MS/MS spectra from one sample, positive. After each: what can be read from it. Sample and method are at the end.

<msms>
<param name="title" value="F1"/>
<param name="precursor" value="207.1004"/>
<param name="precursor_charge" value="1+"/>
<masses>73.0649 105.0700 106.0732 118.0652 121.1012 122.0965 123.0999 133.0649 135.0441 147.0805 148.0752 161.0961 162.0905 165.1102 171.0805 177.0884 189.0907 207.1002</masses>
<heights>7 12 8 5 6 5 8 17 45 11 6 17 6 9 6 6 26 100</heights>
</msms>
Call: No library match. Formula: undetermined. Neutral losses: H2O to 189.0907, CH2O2 to 161.0961, C2H4O2 to 147.0805, C3H2O3 to 121.1012. Fragments with one fitting formula: 121.1012 C9H13+, 105.0700 C8H9+, 73.0649 C4H9O+. tR 3.2 min.

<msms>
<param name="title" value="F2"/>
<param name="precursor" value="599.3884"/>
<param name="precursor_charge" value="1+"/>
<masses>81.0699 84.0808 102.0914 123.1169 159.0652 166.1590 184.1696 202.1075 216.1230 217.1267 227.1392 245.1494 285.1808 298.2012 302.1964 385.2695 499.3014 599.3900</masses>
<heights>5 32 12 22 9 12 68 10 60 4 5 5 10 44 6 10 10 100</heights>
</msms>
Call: Tentative composition C31H55N2O9+. tR 2.6 min.
Peaks:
81.0699 C6H9+
84.0808 C5H10N+
102.0914 C5H12NO+
123.1169 C9H15+
159.0652 C7H11O4+
166.1590 C11H20N+
184.1696 C11H22NO+
202.1075 C9H16NO4+
216.1230 C10H18NO4+
227.1392 C11H19N2O3+
245.1494 C11H21N2O4+
285.1808 C14H25N2O4+
298.2012 C16H28NO4+
302.1964 C15H28NO5+
385.2695 C20H37N2O5+
499.3014 C25H43N2O8+ (loss of C6H12O)
599.3900 C31H55N2O9+ precursor

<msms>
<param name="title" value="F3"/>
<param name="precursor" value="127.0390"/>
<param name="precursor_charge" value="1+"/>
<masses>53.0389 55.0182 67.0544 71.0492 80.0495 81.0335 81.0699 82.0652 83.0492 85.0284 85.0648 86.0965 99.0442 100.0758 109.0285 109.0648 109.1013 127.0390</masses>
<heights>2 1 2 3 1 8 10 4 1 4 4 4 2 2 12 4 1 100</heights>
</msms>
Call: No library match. Formula: undetermined. Neutral losses: H2O to 109.0285, CO to 99.0442, C2H2O to 85.0284, CH2O2 to 81.0335. Fragments with one fitting formula: 109.0285 C6H5O2+, 99.0442 C5H7O2+, 85.0284 C4H5O2+, 83.0492 C5H7O+, 81.0335 C5H5O+, 71.0492 C4H7O+, 67.0544 C5H7+, 55.0182 C3H3O+, 53.0389 C4H5+. tR 2.5 min.

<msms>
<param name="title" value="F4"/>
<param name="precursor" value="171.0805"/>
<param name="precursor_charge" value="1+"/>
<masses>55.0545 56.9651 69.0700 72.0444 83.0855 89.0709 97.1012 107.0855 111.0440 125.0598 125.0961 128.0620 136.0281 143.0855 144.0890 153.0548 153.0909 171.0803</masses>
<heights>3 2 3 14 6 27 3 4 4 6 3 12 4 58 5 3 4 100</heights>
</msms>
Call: Likely formula C12H10O ([M+H]+, ion C12H11O+). tR 2.3 min.
Peaks:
55.0545 C4H7+ (loss of C8H4O)
128.0620 C10H8+•
143.0855 C11H11+ (loss of CO)
171.0803 C12H11O+ precursor

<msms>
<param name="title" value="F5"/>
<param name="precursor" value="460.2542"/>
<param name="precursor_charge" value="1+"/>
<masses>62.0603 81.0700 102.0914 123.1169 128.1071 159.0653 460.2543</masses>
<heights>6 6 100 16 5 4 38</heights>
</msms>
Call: Tentative composition C22H38NO9+. This scan alone may not settle the call. tR 3.3 min.
Peaks:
62.0603 C2H8NO+
81.0700 C6H9+
102.0914 C5H12NO+
123.1169 C9H15+
128.1071 C7H14NO+
159.0653 C7H11O4+
460.2543 C22H38NO9+ precursor

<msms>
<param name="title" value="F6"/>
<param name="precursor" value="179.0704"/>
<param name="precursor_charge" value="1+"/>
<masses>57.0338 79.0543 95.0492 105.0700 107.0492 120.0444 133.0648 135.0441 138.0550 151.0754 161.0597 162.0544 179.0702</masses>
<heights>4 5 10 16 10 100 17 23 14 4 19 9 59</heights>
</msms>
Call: Likely formula C10H10O3 ([M+H]+, ion C10H11O3+). tR 3.1 min.

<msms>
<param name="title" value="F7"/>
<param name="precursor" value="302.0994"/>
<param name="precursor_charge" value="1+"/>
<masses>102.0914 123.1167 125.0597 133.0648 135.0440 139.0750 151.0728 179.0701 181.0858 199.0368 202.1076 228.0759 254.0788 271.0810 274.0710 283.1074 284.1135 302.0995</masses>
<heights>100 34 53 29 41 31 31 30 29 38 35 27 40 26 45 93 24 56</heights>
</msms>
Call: Likely formula C14H17NO5 ([M+Na]+, ion C14H17NNaO5+). This scan alone may not settle the call. tR 2.5 min.
Peaks:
102.0914 C5H12NO+
123.1167 C9H15+ (loss of C5H2NNaO5)
125.0597 C7H9O2+ (loss of C7H8NNaO3)
133.0648 C9H9O+ (loss of C5H8NNaO4)
135.0440 C8H7O2+ (loss of C6H10NNaO3)
139.0750 C8H11O2+ (loss of C6H6NNaO3)
151.0728 C7H12NaO2+ (loss of C7H5NO3)
179.0701 C10H11O3+ (loss of C4H6NNaO2)
181.0858 C10H13O3+ (loss of C4H4NNaO2)
199.0368 C10H8NaO3+ (loss of C4H9NO2)
228.0759 C12H13NaO3+•
254.0788 C13H13NNaO3+ (loss of CH4O2)
271.0810 C13H14NNaO4+•
302.0995 C14H17NNaO5+ precursor
Structure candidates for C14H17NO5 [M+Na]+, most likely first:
C=C1C(O)C2(C(=O)N1OC)C(=CCC)C=CC(=O)C2O, p=0.19
CCC=C1C=CC(=O)C(O)C12C(=O)N(OC)C1(C)OC21, p=0.07
C=C1C2OC3(O)CC4OC3C2(C(=O)N1OC)C4C=CC, p=0.03
something else, p=0.71

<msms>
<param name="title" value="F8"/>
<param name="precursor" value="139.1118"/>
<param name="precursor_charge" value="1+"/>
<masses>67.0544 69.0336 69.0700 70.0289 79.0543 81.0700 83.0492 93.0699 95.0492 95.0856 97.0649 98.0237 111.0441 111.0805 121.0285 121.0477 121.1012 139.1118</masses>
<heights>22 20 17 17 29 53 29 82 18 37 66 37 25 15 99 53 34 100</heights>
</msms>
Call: Likely formula C9H14O ([M+H]+, ion C9H15O+). tR 3.1 min.
Peaks:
67.0544 C5H7+ (loss of C4H8O)
69.0336 C4H5O+ (loss of C5H10)
69.0700 C5H9+ (loss of C4H6O)
79.0543 C6H7+ (loss of C3H8O)
81.0700 C6H9+ (loss of C3H6O)
83.0492 C5H7O+ (loss of C4H8)
93.0699 C7H9+ (loss of C2H6O)
95.0492 C6H7O+ (loss of C3H8)
95.0856 C7H11+ (loss of C2H4O)
97.0649 C6H9O+ (loss of C3H6)
111.0805 C7H11O+ (loss of C2H4)
121.1012 C9H13+ (loss of H2O)
139.1118 C9H15O+ precursor

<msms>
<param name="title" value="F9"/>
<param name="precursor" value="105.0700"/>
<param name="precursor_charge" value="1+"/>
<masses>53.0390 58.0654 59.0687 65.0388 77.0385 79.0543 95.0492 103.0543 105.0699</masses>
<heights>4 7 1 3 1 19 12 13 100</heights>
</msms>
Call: The ion is C8H9+. tR 3.3 min.

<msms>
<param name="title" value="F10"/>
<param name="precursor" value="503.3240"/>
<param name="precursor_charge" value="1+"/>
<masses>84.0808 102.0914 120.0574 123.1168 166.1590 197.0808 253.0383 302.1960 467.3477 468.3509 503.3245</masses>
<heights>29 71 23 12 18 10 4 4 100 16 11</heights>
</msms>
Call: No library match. Formula: undetermined. Neutral losses: HCl to 467.3477. Fragments with one fitting formula: 166.1590 C11H20N+, 123.1168 C9H15+, 102.0914 C5H12NO+, 84.0808 C5H10N+. Commonly read as 84.0808 (lysine or pipecolate immonium), though other structures fit. tR 2.6 min.

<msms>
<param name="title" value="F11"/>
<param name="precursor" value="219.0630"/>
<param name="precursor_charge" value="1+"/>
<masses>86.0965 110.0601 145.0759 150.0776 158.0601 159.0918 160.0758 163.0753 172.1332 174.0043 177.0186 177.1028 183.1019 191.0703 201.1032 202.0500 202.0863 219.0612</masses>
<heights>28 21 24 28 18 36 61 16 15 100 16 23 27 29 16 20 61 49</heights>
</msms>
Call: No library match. Formula: undetermined. Neutral losses: C2H7N to 174.0043. Fragments with one fitting formula: 145.0759 C9H9N2+, 110.0601 C6H8NO+, 86.0965 C5H12N+. Commonly read as 86.0965 (leucine or isoleucine immonium), though other structures fit. tR 2.8 min.

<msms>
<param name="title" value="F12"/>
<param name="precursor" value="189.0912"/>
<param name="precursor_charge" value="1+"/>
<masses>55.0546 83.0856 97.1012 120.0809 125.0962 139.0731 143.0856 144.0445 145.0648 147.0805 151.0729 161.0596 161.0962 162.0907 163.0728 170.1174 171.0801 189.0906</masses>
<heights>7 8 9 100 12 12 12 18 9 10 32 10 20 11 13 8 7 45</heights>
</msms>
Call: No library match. Formula: undetermined. Neutral losses: CO to 161.0962, C2H4 to 161.0596, C2H2O to 147.0805, CH2O2 to 143.0856. Fragments with one fitting formula: 143.0856 C11H11+, 125.0962 C8H13O+, 120.0809 C8H10N+, 83.0856 C6H11+, 55.0546 C4H7+. Commonly read as 120.0809 (phenylalanine immonium), though other structures fit. tR 2.8 min.

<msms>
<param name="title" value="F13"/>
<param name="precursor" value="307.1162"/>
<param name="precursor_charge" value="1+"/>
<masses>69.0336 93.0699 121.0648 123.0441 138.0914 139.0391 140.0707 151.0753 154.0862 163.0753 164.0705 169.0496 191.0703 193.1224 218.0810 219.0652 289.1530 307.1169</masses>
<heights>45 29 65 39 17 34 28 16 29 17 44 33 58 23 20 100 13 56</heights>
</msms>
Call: Likely formula C16H18O6 ([M+H]+, ion C16H19O6+). tR 3.3 min.
Peaks:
69.0336 C4H5O+
93.0699 C7H9+
121.0648 C8H9O+ (loss of C8H10O5)
123.0441 C7H7O2+ (loss of C9H12O4)
139.0391 C7H7O3+ (loss of C9H12O3)
151.0753 C9H11O2+ (loss of C7H8O4)
163.0753 C10H11O2+ (loss of C6H8O4)
169.0496 C8H9O4+ (loss of C8H10O2)
191.0703 C11H11O3+ (loss of C5H8O3)
193.1224 C12H17O2+ (loss of C4H2O4)
219.0652 C12H11O4+ (loss of C4H8O2)
307.1169 C16H19O6+ precursor
Structure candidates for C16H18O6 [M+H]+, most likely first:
13-hydroxy-10,11-dehydrocurvularin, CC1CC(O)CC=CC(=O)c2c(O)cc(O)cc2CC(=O)O1, p=0.26
12-oxocurvularin, CC1CCC(=O)CCC(=O)c2c(O)cc(O)cc2CC(=O)O1, p=0.08
[IIN-based: Match], CC1CCCC2OC2C(=O)c2c(O)cc(O)cc2CC(=O)O1, p=0.04
something else, p=0.62

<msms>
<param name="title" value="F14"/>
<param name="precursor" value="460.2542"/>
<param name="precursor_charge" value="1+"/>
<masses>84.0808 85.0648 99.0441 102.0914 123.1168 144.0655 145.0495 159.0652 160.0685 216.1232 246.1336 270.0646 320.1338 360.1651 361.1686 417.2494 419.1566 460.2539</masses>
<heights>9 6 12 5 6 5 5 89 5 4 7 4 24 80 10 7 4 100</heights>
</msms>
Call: Likely formula C22H37NO9 ([M+H]+, ion C22H38NO9+). tR 3.1 min.
Peaks:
84.0808 C5H10N+
85.0648 C5H9O+
99.0441 C5H7O2+
102.0914 C5H12NO+
123.1168 C9H15+
144.0655 C6H10NO3+
145.0495 C6H9O4+
159.0652 C7H11O4+
216.1232 C10H18NO4+
246.1336 C11H20NO5+
320.1338 C13H22NO8+ (loss of C9H16O)
360.1651 C16H26NO8+ (loss of C6H12O)
417.2494 C21H37O8+ (loss of HNCO)
460.2539 C22H38NO9+ precursor
Structure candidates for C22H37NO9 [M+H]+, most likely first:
COC(=O)CCC(=O)OCCOC(=O)CCC(=O)OCCN1C(C)(C)CC(O)CC1(C)C (in silico), p=0.18
something else, p=0.82

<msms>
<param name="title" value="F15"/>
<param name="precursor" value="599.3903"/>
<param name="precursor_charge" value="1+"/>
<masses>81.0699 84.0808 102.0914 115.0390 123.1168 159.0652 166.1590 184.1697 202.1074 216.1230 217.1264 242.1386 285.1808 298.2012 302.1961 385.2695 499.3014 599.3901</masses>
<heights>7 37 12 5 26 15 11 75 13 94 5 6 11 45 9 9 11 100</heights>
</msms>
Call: Tentative composition C31H55N2O9+. tR 2.8 min.
Peaks:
81.0699 C6H9+
84.0808 C5H10N+
102.0914 C5H12NO+
115.0390 C5H7O3+
123.1168 C9H15+
159.0652 C7H11O4+
166.1590 C11H20N+
184.1697 C11H22NO+
202.1074 C9H16NO4+
216.1230 C10H18NO4+
242.1386 C12H20NO4+
285.1808 C14H25N2O4+
298.2012 C16H28NO4+
302.1961 C15H28NO5+
385.2695 C20H37N2O5+
499.3014 C25H43N2O8+ (loss of C6H12O)
599.3901 C31H55N2O9+ precursor

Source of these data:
MS platform: Q Exactive
This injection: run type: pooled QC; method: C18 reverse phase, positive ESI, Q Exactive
Project: Chemical and Genetic Fungal Diversity
